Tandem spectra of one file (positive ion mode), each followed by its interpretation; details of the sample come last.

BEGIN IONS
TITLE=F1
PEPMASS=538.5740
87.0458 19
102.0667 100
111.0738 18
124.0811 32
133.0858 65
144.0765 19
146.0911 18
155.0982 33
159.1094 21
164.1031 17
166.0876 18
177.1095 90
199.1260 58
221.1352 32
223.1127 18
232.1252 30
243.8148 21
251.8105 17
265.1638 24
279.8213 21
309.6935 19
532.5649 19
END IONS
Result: Low-mass fragments fit 146.0911 C5H12N3O2+. It comes off at 249 s.

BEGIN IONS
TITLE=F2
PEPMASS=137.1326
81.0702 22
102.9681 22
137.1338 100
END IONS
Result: Ion formula C10H17+; adduct and structure open. A better scan would help confirm this. It comes off at 299 s.

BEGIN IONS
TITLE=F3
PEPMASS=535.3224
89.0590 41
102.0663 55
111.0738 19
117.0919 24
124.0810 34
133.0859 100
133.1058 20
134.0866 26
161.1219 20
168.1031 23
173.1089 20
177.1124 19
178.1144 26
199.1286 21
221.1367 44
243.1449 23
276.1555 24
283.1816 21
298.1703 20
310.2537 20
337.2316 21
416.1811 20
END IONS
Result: Low-mass fragments fit 117.0919 C6H13O2+, 89.0590 C4H9O2+. Commonly read as 89.0590 (polyethylene glycol unit), though other structures fit. It comes off at 235 s.

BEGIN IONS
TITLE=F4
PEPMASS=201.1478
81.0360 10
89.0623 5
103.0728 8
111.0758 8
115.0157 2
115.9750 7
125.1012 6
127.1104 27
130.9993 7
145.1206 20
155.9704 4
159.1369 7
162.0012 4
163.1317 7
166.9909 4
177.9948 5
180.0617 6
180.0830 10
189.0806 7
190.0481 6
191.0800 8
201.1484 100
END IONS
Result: Ion formula probably C11H21O3+. This ion alone may not settle the call. It comes off at 263 s.

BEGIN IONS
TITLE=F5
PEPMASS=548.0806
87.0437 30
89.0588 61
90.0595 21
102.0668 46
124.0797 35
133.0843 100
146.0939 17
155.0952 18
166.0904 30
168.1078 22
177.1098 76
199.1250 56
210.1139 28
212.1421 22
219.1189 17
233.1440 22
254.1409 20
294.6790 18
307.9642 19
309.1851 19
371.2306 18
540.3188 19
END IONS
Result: Low-mass fragments fit 89.0588 C4H9O2+, 87.0437 C4H7O2+. Commonly read as 89.0588 (polyethylene glycol unit), though other structures fit. It comes off at 250 s.

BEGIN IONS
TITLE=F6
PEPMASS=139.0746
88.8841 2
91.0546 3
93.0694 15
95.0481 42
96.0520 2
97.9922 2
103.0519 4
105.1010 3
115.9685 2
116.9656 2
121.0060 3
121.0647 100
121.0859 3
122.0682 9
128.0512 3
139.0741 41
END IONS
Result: C8H11O2+; most likely C8H10O2 as [M+H]+. No structure assigned. A better scan would help confirm this. It comes off at 172 s.
Annotated peaks: 93.0694 C7H9+ loss of CH2O2 | 95.0481 C6H7O+ loss of C2H4O | 121.0647 C8H9O+ loss of H2O | 139.0741 C8H11O2+ (precursor)
Ranked candidates for C8H10O2 [M+H]+: Anisyl alcohol, COc1ccc(CO)cc1 (10%) | something else (90%)

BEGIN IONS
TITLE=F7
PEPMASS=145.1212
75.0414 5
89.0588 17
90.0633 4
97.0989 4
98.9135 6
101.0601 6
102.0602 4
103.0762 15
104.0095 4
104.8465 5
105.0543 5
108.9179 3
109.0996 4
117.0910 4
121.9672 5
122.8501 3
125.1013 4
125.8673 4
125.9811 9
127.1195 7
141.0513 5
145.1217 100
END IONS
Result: Ion formula C8H17O2+; adduct and structure open. A better scan would help confirm this. It comes off at 287 s.

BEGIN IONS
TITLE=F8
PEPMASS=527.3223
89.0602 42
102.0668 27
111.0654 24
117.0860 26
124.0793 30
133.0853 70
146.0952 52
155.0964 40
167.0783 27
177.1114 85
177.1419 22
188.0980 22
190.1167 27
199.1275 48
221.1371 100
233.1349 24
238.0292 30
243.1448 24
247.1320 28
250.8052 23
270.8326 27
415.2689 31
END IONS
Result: Ion formula probably C28H47O9+. Much of the strong signal is not assigned to this ion. It comes off at 248 s.

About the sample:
Source given for the study: Homo sapiens
Acquired on: maXis
Sample metadata: method: UPLC-Q-TOF maXis positive mode; material: personal beauty product
Study: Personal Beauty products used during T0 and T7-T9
